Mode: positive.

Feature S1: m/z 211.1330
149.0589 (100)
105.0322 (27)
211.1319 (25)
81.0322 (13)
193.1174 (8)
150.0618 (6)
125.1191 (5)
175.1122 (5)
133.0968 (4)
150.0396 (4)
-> The ion is C12H19O3+. This scan alone may not settle the call. Estimated probability 0.96. Eluted at 256 s.
Fragment ions: 211.1319 C12H19O3+ precursor; 175.1122 C12H15O+; 149.0589 C9H9O2+

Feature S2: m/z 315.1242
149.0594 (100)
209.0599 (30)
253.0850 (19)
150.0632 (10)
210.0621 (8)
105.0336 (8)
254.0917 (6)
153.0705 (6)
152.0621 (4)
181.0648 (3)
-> [M+H]+ of C18H18O5; best candidate, uncertain: Diethylene glycol dibenzoate, O=C(OCCOCCOC(=O)c1ccccc1)c1ccccc1. Class: Benzene and substituted derivatives. Estimated probability 0.52. Eluted at 253 s.
Candidates for C18H18O5 [M+H]+, with the chance of each: Diethylene glycol dibenzoate, O=C(OCCOCCOC(=O)c1ccccc1)c1ccccc1 52%; O=C(OCCOCCO)c1ccc(C(=O)c2ccccc2)cc1 (in silico) 8%; none of these 40%
Fragment ions: 253.0850 C16H13O3+; 209.0599 C14H9O2+; 153.0705 C12H9+; 149.0594 C9H9O2+; 105.0336 C7H5O+

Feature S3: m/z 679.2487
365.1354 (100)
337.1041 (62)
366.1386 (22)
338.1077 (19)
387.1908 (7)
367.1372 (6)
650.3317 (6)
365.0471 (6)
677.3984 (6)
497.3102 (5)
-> Ion formula probably C35H35N8O5S+. This scan alone may not settle the call. Estimated probability 0.69. Eluted at 251 s.
Candidates for C35H34N8O5S [M+H]+, with the chance of each: [C-]#[N+]C(=Cc1cc2c(s1)-c1ccc(N(C)CCOC(=O)NCc3ccc(COc4nc(N)nc5nc[nH]c45)cc3)cc1C2(C)C)C(=O)OC 13%; COC(=O)C(C#N)=Cc1cc2c(s1)-c1ccc(N(C)CCOC(=O)NCc3ccc(COc4nc(N)nc5nc[nH]c45)cc3)cc1C2(C)C 6%; none of these 81%

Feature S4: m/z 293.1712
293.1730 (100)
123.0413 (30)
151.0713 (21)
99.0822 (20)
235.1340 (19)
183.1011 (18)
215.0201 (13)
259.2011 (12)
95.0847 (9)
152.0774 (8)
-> Ion formula probably C15H26NaO4+. This scan alone may not settle the call. Eluted at 254 s.

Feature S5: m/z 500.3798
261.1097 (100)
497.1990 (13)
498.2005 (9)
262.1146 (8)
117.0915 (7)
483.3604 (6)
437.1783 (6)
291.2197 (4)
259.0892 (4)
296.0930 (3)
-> Ion formula probably C24H54NO9+. This scan alone may not settle the call. Eluted at 255 s.

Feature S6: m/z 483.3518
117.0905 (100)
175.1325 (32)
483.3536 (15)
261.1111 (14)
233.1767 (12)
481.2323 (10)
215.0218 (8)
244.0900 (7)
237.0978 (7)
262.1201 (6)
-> [M+H]+ of C24H50O9, probably PPG (8), CC(O)COC(C)COC(C)COC(C)COC(C)COC(C)COC(C)COC(C)CO. Class: Organooxygen compounds. Estimated probability 0.83. Eluted at 258 s.
Candidates for C24H50O9 [M+H]+, with the chance of each: PPG (8), CC(O)COC(C)COC(C)COC(C)COC(C)COC(C)COC(C)COC(C)CO 83%; CC(O)COC(C)COC(C)COC(C)COCC(C)OCC(C)OCC(C)OCC(C)O 5%; none of these 12%
Fragment ions: 483.3536 C24H51O9+ precursor; 237.0978 C9H17O7+; 175.1325 C9H19O3+; 117.0905 C6H13O2+

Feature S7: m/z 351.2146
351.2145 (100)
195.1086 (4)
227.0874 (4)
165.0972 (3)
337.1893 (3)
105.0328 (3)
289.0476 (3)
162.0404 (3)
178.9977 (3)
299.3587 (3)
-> Ion formula probably C20H31O5+. This scan alone may not settle the call. Eluted at 257 s.

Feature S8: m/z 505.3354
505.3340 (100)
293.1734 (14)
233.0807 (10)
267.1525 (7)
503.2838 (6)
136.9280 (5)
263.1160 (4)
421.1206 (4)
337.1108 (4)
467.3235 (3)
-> Ion formula probably C24H50NaO9+. This ion alone may not settle the call. Eluted at 254 s.

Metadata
Species: Homo sapiens
Instrument: maXis
Preparation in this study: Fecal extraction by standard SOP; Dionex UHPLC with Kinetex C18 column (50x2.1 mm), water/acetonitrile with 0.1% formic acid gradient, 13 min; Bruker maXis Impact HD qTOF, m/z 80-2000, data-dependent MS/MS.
Material: feces
Data set: Danone fermentation study
